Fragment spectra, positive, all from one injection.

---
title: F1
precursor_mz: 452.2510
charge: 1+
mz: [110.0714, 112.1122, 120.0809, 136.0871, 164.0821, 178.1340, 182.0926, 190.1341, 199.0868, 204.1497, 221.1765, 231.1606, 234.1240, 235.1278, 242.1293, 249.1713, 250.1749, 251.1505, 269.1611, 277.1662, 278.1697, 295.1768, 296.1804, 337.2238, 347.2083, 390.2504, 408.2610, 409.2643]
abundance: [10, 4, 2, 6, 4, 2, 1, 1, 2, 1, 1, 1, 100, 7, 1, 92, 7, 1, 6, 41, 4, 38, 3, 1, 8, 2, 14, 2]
annotation: ["C5H8N3+", null, null, "C7H10N3+", null, null, null, null, null, null, null, null, "C12H16N3O2+", null, null, "C13H21N4O+", null, null, "C12H21N4O3+", "C14H21N4O2+", null, "C14H23N4O3+", null, null, "C18H27N4O3+", null, "C20H34N5O4+ loss of CO2", null]
Ion formula probably C21H34N5O6+. (p = 0.60). tR 2.9 min.

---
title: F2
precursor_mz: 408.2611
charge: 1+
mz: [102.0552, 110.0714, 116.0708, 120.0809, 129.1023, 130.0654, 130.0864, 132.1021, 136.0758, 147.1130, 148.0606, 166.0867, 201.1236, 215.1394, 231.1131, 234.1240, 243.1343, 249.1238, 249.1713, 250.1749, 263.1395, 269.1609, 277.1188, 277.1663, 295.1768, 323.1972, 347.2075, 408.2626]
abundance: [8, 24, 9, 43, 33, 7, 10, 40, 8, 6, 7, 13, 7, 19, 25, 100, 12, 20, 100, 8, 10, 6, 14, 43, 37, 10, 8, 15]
annotation: ["C4H8NO2+", "C5H8N3+", "C5H10NO2+", null, null, "C9H8N+", "C6H12NO2+", "C6H14NO2+", "C8H10NO+", "C6H15N2O2+", "C5H10NO4+", "C9H12NO2+", "C9H17N2O3+", "C10H19N2O3+", "C13H15N2O2+", "C12H16N3O2+", "C11H19N2O4+", "C13H17N2O3+", "C13H21N4O+", null, "C14H19N2O3+", "C12H21N4O3+", "C14H17N2O4+", "C14H21N4O2+", "C14H23N4O3+", "C17H27N2O4+ loss of C3H7N3", "C18H27N4O3+ loss of C2H7NO", "precursor"]
Likely formula C20H33N5O4 ([M+H]+, ion C20H34N5O4+). (p = 0.82). tR 2.9 min.

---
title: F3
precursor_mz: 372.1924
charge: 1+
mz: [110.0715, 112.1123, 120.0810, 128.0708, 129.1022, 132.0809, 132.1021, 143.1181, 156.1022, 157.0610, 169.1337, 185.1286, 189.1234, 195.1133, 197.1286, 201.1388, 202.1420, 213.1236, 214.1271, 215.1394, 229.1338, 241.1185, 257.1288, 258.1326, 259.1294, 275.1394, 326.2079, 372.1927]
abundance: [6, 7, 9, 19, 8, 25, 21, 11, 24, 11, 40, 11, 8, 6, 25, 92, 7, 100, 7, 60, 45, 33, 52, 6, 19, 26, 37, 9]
annotation: ["C5H8N3+", "C7H14N+", null, "C6H10NO2+", null, "C9H10N+", "C6H14NO2+", "C7H15N2O+", "C8H14NO2+", "C6H9N2O3+", "C9H17N2O+", "C9H17N2O2+", "C8H17N2O3+", "C10H15N2O2+", "C10H17N2O2+", "C13H17N2+", null, "C10H17N2O3+", null, "C10H19N2O3+", "C14H17N2O+", "C11H17N2O4+", "C15H17N2O2+", null, null, "C15H19N2O3+ loss of C5H7NO", null, "precursor"]
Ion formula probably C20H26N3O4+. (p = 0.53). tR 2.9 min.

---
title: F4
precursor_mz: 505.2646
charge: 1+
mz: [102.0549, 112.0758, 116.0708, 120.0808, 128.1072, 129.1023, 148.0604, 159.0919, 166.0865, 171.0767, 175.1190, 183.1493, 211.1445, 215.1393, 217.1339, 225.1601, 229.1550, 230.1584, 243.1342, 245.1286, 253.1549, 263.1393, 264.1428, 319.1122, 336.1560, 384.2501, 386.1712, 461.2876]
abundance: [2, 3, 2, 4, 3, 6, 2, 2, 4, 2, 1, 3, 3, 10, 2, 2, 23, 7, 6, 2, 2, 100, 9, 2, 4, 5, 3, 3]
annotation: [null, null, null, null, null, null, null, null, null, null, null, null, null, "C10H19N2O3+", null, null, "C11H21N2O3+", null, "C11H19N2O4+", null, null, "C14H19N2O3+", null, null, "C16H22N3O5+", "C19H34N3O5+", null, null]
Likely formula C25H36N4O7 ([M+H]+, ion C25H37N4O7+). This scan alone may not settle the call. (p = 0.78). tR 2.9 min.

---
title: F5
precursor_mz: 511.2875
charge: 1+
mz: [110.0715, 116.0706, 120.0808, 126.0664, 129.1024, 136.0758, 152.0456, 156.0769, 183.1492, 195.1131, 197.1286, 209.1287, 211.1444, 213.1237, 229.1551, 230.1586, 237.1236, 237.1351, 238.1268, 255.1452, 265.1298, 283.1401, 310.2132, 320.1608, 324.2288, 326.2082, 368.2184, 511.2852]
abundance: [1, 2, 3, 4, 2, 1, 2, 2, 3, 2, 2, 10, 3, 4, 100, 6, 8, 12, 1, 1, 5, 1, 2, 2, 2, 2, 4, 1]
No confident match or formula. tR 2.9 min.

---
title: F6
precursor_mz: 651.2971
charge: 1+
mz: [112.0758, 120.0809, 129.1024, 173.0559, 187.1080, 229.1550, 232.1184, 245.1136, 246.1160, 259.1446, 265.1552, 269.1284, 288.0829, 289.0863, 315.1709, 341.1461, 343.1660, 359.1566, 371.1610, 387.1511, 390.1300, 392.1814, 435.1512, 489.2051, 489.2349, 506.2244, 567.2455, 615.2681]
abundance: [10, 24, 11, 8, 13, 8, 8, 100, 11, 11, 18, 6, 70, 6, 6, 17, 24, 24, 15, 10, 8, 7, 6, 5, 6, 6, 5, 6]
annotation: ["C6H10NO+", null, null, "C6H9N2O4+", "C8H15N2O3+", "C11H21N2O3+", "C10H18NO5+", "C10H17N2O5+", null, "C15H19N2O2+", "C14H21N2O3+", "C16H17N2O2+", "C10H14N3O7+", null, "C18H23N2O3+", "C14H21N4O6+", null, null, "C20H23N2O5+", "C15H23N4O8+", "C18H20N3O7+", "C19H26N3O6+", "C19H23N4O8+", null, null, "C23H32N5O8+", null, null]
Likely formula C29H42N6O11 ([M+H]+, ion C29H43N6O11+). This scan alone may not settle the call. (p = 0.83). tR 2.9 min.

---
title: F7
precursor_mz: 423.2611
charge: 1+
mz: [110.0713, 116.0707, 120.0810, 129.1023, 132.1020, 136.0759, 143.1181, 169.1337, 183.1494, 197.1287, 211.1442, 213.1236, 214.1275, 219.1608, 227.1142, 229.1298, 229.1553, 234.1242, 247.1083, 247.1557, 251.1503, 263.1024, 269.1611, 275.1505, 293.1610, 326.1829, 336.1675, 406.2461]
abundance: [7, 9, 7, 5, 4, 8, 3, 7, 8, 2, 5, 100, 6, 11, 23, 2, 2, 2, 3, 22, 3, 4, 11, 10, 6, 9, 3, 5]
annotation: ["C5H8N3+", "C5H10NO2+", null, null, "C6H14NO2+", "C8H10NO+", null, "C9H17N2O+", "C10H19N2O+", null, "C11H19N2O2+", "C10H17N2O3+", null, "C12H19N4+", "C9H15N4O3+", null, null, null, null, "C13H19N4O+", null, null, "C12H21N4O3+", "C14H19N4O2+", "C14H21N4O3+", null, null, null]
Ion formula probably C21H35N4O5+. (p = 0.54). tR 3.0 min.
Possible structures for C21H34N4O5 [M+H]+ (probability): CCC(C)C(NC(=O)C1CCCN1)C(=O)N1CCCC1C(=O)N1CCCC1C(=O)O (in silico), p=0.05 | CC(C)CC(NC(=O)C1CCCN1)C(=O)N1CCCC1C(=O)N1CCCC1C(=O)O (in silico), p=0.03 | CCC(C)C(N)C(=O)N1CCCC1C(=O)N1CCCC1C(=O)N1CCCC1C(=O)O (in silico), p=0.03 | something else, p=0.89

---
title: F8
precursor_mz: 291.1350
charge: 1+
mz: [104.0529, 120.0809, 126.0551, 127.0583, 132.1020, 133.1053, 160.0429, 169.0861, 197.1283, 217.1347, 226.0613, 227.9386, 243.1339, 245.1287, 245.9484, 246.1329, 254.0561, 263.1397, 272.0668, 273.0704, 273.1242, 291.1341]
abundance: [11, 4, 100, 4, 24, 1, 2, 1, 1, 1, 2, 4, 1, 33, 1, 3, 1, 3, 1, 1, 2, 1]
annotation: [null, null, "C6H8NO2+", null, "C6H14NO2+", null, null, null, null, null, null, null, null, "C14H17N2O2+ loss of CH2O2", null, null, null, null, null, null, null, "precursor"]
Likely formula C15H18N2O4 ([M+H]+, ion C15H19N2O4+). (p = 0.78). tR 3.0 min.

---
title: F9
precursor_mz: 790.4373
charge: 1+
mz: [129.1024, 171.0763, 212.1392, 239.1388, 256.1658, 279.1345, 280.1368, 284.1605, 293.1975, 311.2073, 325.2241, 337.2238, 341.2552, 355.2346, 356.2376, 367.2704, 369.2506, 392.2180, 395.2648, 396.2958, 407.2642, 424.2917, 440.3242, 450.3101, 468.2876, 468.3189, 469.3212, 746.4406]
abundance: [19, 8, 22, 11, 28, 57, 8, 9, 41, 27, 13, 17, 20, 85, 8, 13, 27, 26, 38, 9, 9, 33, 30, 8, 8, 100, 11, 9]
Small ions: 171.0763 C7H11N2O3+. tR 3.0 min.

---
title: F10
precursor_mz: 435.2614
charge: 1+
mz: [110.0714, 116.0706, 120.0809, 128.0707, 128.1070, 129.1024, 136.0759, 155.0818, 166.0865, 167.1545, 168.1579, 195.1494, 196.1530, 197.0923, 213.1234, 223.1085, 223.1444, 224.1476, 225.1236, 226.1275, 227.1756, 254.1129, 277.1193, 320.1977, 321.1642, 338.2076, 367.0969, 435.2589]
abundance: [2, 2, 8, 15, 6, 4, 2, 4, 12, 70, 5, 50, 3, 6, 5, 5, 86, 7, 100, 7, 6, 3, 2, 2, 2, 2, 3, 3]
annotation: [null, null, null, "C6H10NO2+", "C7H14NO+", null, null, null, "C9H12NO2+", "C10H19N2+", null, "C11H19N2O+", null, "C9H13N2O3+", "C10H17N2O3+", "C11H15N2O3+", "C12H19N2O2+", null, "C11H17N2O3+", null, "C12H23N2O2+", null, null, null, null, null, null, "precursor"]
Likely formula C22H34N4O5 ([M+H]+, ion C22H35N4O5+). (p = 0.81). tR 3.0 min.

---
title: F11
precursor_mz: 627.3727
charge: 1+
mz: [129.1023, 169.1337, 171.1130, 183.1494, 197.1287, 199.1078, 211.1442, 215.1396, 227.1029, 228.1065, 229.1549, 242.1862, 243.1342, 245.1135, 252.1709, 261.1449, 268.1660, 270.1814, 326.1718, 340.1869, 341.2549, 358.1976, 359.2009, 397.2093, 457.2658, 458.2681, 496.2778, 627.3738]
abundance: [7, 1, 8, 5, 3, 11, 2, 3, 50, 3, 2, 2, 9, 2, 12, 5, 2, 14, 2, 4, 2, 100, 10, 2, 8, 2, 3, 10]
annotation: [null, null, "C8H15N2O2+", "C10H19N2O+", null, "C9H15N2O3+", null, null, "C10H15N2O4+", null, null, null, "C11H19N2O4+", null, "C13H22N3O2+", "C11H21N2O5+", null, "C13H24N3O3+", null, null, null, "C16H28N3O6+", null, null, "C21H37N4O7+", null, null, "precursor"]
Likely formula C29H50N6O9 ([M+H]+, ion C29H51N6O9+). (p = 0.88). tR 3.0 min.

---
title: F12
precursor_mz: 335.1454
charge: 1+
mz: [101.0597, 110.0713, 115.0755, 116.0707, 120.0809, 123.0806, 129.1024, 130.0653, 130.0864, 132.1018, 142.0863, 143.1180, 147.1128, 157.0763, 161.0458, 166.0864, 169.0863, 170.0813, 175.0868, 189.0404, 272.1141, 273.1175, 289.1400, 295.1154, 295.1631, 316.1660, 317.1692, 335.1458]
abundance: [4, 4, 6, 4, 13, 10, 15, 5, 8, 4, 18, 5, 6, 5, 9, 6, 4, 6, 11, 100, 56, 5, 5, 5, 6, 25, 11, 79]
annotation: [null, null, "C6H11O2+", null, null, "C8H11O+", null, "C9H8N+", "C6H12NO2+", null, "C7H12NO2+", "C7H15N2O+", "C6H15N2O2+", "C10H9N2+", "C7H13S2+", "C9H12NO2+", null, "C8H12NO3+", "C10H11N2O+", "C8H13OS2+", "C13H22NOS2+ loss of CH5NO2", null, "C13H25N2OS2+ loss of CH2O2", "C11H23N2O3S2+ loss of C3H4", null, null, null, "precursor"]
Tentatively Lipoyllysine, NC(CCCCNC(=O)CCCCC1CCSS1)C(=O)O (C14H26N2O3S2, [M+H]+). (p = 0.69). tR 3.0 min.
Possible structures for C14H26N2O3S2 [M+H]+ (probability): Lipoyllysine, NC(CCCCNC(=O)CCCCC1CCSS1)C(=O)O, p=0.69 | something else, p=0.31

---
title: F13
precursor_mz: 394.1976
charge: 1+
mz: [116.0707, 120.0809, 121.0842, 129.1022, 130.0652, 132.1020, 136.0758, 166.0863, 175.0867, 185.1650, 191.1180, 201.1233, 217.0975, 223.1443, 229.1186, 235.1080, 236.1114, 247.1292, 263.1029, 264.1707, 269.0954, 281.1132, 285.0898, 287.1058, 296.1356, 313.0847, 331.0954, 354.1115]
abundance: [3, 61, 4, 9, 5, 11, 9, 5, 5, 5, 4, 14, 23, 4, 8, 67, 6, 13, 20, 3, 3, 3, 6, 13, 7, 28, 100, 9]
annotation: [null, null, null, null, "C9H8N+", "C6H14NO2+", "C8H10NO+", "C9H12NO2+", "C10H11N2O+", "C10H21N2O+", null, "C9H17N2O3+", "C12H13N2O2+", null, "C10H17N2O4+", "C12H15N2O3+", null, "C10H19N2O5+", "C13H15N2O4+", null, null, null, null, null, null, null, null, null]
Composition C19H28N3O6+; not identified further. (p = 1.00). tR 3.0 min.

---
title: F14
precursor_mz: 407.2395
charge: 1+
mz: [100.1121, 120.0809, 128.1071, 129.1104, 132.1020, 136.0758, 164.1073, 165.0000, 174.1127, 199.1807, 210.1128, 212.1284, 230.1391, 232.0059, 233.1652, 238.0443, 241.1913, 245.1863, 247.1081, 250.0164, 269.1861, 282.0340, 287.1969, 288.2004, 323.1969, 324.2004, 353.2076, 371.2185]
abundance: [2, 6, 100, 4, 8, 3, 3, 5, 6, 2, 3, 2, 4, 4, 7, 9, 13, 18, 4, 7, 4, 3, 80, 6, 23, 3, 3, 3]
annotation: [null, null, "C7H14NO+", null, "C6H14NO2+", null, null, null, "C8H16NO3+", null, null, null, "C11H20NO4+", null, null, null, "C13H25N2O2+", "C12H25N2O3+", null, null, null, null, "C14H27N2O4+", null, "C17H27N2O4+ loss of CH8O4", null, null, null]
Likely formula C18H34N2O8 ([M+H]+, ion C18H35N2O8+). (p = 0.87). tR 3.1 min.

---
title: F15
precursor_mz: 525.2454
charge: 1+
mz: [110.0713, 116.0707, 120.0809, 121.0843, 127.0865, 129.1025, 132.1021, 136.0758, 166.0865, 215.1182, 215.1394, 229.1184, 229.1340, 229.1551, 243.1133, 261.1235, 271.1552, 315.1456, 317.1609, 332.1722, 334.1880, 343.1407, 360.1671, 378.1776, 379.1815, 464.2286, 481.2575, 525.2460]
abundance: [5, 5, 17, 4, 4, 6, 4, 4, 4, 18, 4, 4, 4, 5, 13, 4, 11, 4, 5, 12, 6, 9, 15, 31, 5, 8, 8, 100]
annotation: ["C5H8N3+", "C5H10NO2+", null, null, "C6H11N2O+", null, "C6H14NO2+", "C8H10NO+", "C9H12NO2+", "C13H15N2O+", "C10H19N2O3+", "C10H17N2O4+", "C14H17N2O+", "C11H21N2O3+", "C14H15N2O2+", "C14H17N2O3+", null, "C16H19N4O3+", "C16H21N4O3+", "C16H22N5O3+", "C16H24N5O3+", "C17H19N4O4+", "C17H22N5O4+", "C17H24N5O5+", null, "C25H30N5O4+ loss of CH3NO2", "C25H33N6O4+ loss of CO2", "precursor"]
Likely formula C26H32N6O6 ([M+H]+, ion C26H33N6O6+). (p = 0.83). tR 3.1 min.

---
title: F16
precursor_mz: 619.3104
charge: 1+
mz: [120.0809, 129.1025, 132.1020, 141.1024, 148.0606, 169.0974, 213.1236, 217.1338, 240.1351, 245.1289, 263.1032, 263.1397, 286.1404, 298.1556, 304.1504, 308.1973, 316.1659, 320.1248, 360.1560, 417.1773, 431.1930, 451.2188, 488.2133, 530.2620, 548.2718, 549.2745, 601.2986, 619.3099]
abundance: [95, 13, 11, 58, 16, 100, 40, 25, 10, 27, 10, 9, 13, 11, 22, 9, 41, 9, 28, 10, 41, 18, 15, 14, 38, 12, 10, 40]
annotation: [null, null, "C6H14NO2+", "C7H13N2O+", "C5H10NO4+", "C8H13N2O2+", "C10H17N2O3+", "C13H17N2O+", "C11H18N3O3+", "C14H17N2O2+", "C13H15N2O4+", "C14H19N2O3+", "C12H20N3O5+", "C17H20N3O2+", "C12H22N3O6+", "C16H26N3O3+", "C17H22N3O3+", "C15H18N3O5+", "C18H22N3O5+", "C20H25N4O6+", "C21H27N4O6+", "C21H31N4O7+", "C23H30N5O7+", "C26H36N5O7+ loss of C3H7NO2", "C26H38N5O8+ loss of C3H5NO", null, "C29H41N6O8+ loss of H2O", "precursor"]
Ion formula probably C29H43N6O9+. (p = 0.56). tR 3.1 min.

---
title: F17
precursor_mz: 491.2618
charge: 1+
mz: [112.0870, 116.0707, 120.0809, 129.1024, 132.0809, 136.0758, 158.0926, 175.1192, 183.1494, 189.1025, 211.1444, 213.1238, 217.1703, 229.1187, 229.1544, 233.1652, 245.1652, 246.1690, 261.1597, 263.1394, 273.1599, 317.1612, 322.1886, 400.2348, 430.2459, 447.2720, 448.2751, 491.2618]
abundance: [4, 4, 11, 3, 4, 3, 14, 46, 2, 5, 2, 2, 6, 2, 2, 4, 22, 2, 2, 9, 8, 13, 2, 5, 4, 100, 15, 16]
annotation: ["C5H10N3+", null, null, null, "C9H10N+", null, "C6H12N3O2+", "C6H15N4O2+", null, "C11H13N2O+", null, null, "C14H21N2+", null, null, null, "C15H21N2O+", null, null, "C14H19N2O3+", "C16H21N2O2+", "C16H21N4O3+", null, "C21H30N5O3+ loss of C2H5NO3", "C22H32N5O4+ loss of CH3NO2", "C22H35N6O4+ loss of CO2", null, "precursor"]
Likely formula C23H34N6O6 ([M+H]+, ion C23H35N6O6+). (p = 0.90). tR 3.1 min.

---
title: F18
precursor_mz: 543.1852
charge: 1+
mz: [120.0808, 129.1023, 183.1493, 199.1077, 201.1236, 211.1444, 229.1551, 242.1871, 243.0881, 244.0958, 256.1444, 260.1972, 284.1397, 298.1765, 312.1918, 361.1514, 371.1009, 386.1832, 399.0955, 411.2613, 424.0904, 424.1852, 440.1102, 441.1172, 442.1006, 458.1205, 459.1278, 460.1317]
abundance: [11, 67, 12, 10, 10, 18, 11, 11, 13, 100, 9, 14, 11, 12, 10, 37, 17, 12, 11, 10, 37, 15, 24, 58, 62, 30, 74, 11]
No confident match or formula. tR 3.1 min.

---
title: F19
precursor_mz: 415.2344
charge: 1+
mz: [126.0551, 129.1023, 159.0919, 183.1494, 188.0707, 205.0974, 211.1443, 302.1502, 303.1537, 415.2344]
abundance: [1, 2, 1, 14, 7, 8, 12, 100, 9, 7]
annotation: [null, null, null, "C10H19N2O+", "C11H10NO2+", "C11H13N2O2+", "C11H19N2O2+", "C16H20N3O3+", null, "precursor"]
Tentatively CCC(C)C(N)C(=O)N1CCCC1C(=O)NC(Cc1c[nH]c2ccccc12)C(=O)O or a related isomer (C22H30N4O4, [M+H]+). Likely class: Carboxylic acids and derivatives. (p = 0.52). tR 3.1 min.
Possible structures for C22H30N4O4 [M+H]+ (probability): CC(C)CC(N)C(=O)N1CCCC1C(=O)NC(Cc1c[nH]c2ccccc12)C(=O)O, p=0.11 | CCC(C)C(N)C(=O)N1CCCC1C(=O)NC(Cc1c[nH]c2ccccc12)C(=O)O, p=0.06 | something else, p=0.83

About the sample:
Organism: Bacillus sp. OK838
Instrument: Q Exactive
Material: culture supernatant
Method: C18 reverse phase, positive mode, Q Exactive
Strain: Bacillus sp. OK838
Medium: R2A
Extract: methanol-water (1:1)
Dataset: Populus trees 153 microbial isolates
Tags: Populus tree, Plant-microbiome
